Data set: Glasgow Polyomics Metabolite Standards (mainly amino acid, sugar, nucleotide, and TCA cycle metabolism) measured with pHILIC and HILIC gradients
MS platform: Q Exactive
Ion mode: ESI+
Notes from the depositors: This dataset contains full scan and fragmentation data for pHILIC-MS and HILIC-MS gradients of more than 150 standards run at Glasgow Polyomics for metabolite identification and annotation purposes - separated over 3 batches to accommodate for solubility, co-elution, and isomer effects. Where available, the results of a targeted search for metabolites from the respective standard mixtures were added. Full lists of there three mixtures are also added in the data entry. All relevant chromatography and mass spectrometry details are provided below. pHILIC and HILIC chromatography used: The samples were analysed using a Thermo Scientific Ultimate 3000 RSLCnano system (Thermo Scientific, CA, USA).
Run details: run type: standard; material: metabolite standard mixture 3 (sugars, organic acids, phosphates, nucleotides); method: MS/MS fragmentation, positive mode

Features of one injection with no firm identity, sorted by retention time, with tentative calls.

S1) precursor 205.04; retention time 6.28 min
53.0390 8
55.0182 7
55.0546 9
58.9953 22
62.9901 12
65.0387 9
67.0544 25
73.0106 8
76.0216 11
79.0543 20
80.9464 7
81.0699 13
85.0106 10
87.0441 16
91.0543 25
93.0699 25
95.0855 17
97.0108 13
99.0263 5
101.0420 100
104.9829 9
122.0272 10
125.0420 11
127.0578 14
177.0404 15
By mass alone: 93.0699 C7H9+, 91.0543 C7H7+, 79.0543 C6H7+, 67.0544 C5H7+, 65.0387 C5H5+, 53.0390 C4H5+. Commonly read as 91.0543 (benzyl or tropylium), though other structures fit. Formula: undetermined. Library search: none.

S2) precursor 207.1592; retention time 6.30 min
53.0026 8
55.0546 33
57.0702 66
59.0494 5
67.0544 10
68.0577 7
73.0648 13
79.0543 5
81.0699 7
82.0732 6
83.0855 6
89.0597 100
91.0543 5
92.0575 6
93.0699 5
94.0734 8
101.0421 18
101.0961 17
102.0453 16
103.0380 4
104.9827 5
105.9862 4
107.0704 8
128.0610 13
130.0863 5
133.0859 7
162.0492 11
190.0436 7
By mass alone: 133.0859 C6H13O3+, 107.0704 C4H11O3+, 101.0961 C6H13O+, 89.0597 C4H9O2+, 73.0648 C4H9O+, 59.0494 C3H7O+, 57.0702 C4H9+. Commonly read as 89.0597 (polyethylene glycol unit), though other structures fit. Formula: undetermined. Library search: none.

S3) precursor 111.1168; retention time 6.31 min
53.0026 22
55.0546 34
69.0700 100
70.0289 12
By mass alone: 69.0700 C5H9+, 55.0546 C4H7+. Formula: undetermined. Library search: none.

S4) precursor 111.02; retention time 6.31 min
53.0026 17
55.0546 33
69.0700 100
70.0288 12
Formula: undetermined. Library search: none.

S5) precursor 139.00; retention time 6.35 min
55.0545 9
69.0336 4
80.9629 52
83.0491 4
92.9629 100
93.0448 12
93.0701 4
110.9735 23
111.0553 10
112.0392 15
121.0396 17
Formula: undetermined. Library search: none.

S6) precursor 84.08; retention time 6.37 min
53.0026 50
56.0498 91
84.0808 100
By mass alone: 56.0498 C3H6N+. Formula: undetermined. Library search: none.

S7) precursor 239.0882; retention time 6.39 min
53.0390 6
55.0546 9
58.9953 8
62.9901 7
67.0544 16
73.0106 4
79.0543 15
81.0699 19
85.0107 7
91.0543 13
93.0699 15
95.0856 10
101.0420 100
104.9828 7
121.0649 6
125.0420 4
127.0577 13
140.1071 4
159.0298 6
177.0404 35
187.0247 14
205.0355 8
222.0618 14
By mass alone: 95.0856 C7H11+, 93.0699 C7H9+, 81.0699 C6H9+, 79.0543 C6H7+, 67.0544 C5H7+, 55.0546 C4H7+, 53.0390 C4H5+. Formula: undetermined. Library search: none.

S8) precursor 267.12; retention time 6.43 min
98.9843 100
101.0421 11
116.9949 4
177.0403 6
Formula: undetermined. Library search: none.
